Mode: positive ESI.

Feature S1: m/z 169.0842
VS [above 50% of base peak]:
53.0372 [C4H5+], 55.0523, 79.0526 [C6H7+]
S [15-50%]:
93.0547 [C3H9O3+], 105.8839, 106.8943
M [4-15%]:
53.0686, 123.0243
W [below 4%]:
53.0738, 155.9246, 79.0957
Interpretation: Ion C9H13O3+, likely [M+H]+ of C9H12O3; structure open. tR 38.1 min.
Structure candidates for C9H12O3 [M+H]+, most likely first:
- 3-but-3-enoxy-4-methyl-2H-furan-5-one, C=CCCOC1=C(C)C(=O)OC1 0.08
- 3-but-3-en-2-yloxy-2-methyl-2H-furan-5-one, C=CC(C)OC1=CC(=O)OC1C 0.05
- 3-but-3-enoxy-2-methyl-2H-furan-5-one, C=CCCOC1=CC(=O)OC1C 0.04
- something else 0.83

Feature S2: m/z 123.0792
VS [above 50% of base peak]:
79.0526 [C6H7+], 65.0381 [C5H5+], 77.0381 [C6H5+]
S [15-50%]:
53.0367, 51.0246, 110.0351
M [4-15%]:
65.0716, 51.0623
W [below 4%]:
77.0783, 110.0795, 77.0870, 79.0913
Interpretation: Ion C8H11O+, likely [M+H]+ of C8H10O; structure open. A better scan would help confirm this. tR 38.6 min.
Structure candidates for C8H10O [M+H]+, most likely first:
- 4-Ethylphenol, CCc1ccc(O)cc1 0.12
- 2-Ethylphenol, CCc1ccccc1O 0.11
- Ethyl phenyl ether, CCOc1ccccc1 0.09
- something else 0.68

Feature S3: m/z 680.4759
VS [above 50% of base peak]:
663.4486 [C42H64O4P+], 664.4545 [C42H65O4P+•]
S [15-50%]:
607.3876 [C38H56O4P+], 551.3263 [C34H48O4P+], 665.4565
M [4-15%]:
608.3909, 552.3268, 109.1000 [C8H13+], 123.0792 [C8H11O+]
W [below 4%]:
610.3976, 663.8028, 645.5721, 624.3820, 495.2579, 663.9937, 607.4648, 125.0956, 117.0524
Interpretation: [M+NH4]+ of C42H63O4P; best candidate, uncertain: Tris(2,4-di-tert-butylphenyl)phosphate, CC(C)(C)c1ccc(OP(=O)(Oc2ccc(C(C)(C)C)cc2C(C)(C)C)Oc2ccc(C(C)(C)C)cc2C(C)(C)C)c(C(C)(C)C)c1. Another ion of the same compound would help confirm this. tR 38.7 min.

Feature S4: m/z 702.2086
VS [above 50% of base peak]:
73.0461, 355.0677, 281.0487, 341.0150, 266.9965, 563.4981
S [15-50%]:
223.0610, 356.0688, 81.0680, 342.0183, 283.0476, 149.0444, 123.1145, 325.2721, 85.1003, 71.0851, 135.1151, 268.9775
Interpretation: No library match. No formula scored well. By mass alone: 135.1151 C10H15+, 85.1003 C6H13+, 71.0851 C5H11+. tR 38.8 min.

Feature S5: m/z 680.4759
VS [above 50% of base peak]:
663.4497 [C42H64O4P+], 664.4512
S [15-50%]:
607.3876 [C38H56O4P+], 608.3926 [C38H57O4P+•]
M [4-15%]:
551.3263 [C34H48O4P+], 665.4578, 552.3312
W [below 4%]:
663.8969, 663.5612, 101.0622, 607.7244, 495.2654, 647.5029, 138.1017, 608.5389, 191.1036, 419.3842, 569.4902
Interpretation: [M+NH4]+ of C42H63O4P; best candidate, uncertain: Tris(2,4-di-tert-butylphenyl)phosphate, CC(C)(C)c1ccc(OP(=O)(Oc2ccc(C(C)(C)C)cc2C(C)(C)C)Oc2ccc(C(C)(C)C)cc2C(C)(C)C)c(C(C)(C)C)c1. tR 39.1 min.
Structure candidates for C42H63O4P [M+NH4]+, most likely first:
- Tris(2,4-di-tert-butylphenyl)phosphate, CC(C)(C)c1ccc(OP(=O)(Oc2ccc(C(C)(C)C)cc2C(C)(C)C)Oc2ccc(C(C)(C)C)cc2C(C)(C)C)c(C(C)(C)C)c1 0.64
- something else 0.36

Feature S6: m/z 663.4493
VS [above 50% of base peak]:
607.3876 [C38H56O4P+], 663.4510 [precursor]
S [15-50%]:
551.3255 [C34H48O4P+], 608.3895, 552.3272, 609.3915, 495.2619 [C30H40O4P+], 647.5425, 553.3309, 523.4707, 97.0636 [C6H9O+], 496.2664 [C30H41O4P+•]
M [4-15%]:
97.0989, 603.6008, 99.0798 [C6H11O+], 255.1197, 569.5347, 221.0776
Interpretation: Ion C42H64O4P+, likely [M+H]+ of C42H63O4P; structure open. Class: Organic phosphoric acids and derivatives. tR 39.3 min.
Structure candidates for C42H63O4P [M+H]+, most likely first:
- Tris(2,4-di-tert-butylphenyl)phosphate, CC(C)(C)c1ccc(OP(=O)(Oc2ccc(C(C)(C)C)cc2C(C)(C)C)Oc2ccc(C(C)(C)C)cc2C(C)(C)C)c(C(C)(C)C)c1 0.43
- something else 0.57

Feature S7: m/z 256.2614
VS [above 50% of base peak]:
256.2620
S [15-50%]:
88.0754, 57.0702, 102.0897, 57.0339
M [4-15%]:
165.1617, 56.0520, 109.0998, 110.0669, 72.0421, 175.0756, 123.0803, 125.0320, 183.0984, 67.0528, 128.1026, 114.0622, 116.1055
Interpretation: Ion C16H34NO+, likely [M+H]+ of C16H33NO; structure open. tR 39.7 min.

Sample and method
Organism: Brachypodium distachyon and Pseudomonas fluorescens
MS platform: 6520 Quadrupole Time-of-Flight LC/MS
Strain: Bd21 and SBW25
Material: plant growth solution
Study: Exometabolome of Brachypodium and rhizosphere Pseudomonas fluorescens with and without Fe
Tags: Grass, Pseudomonas, Iron deficiency, Phytosiderophore
Accession: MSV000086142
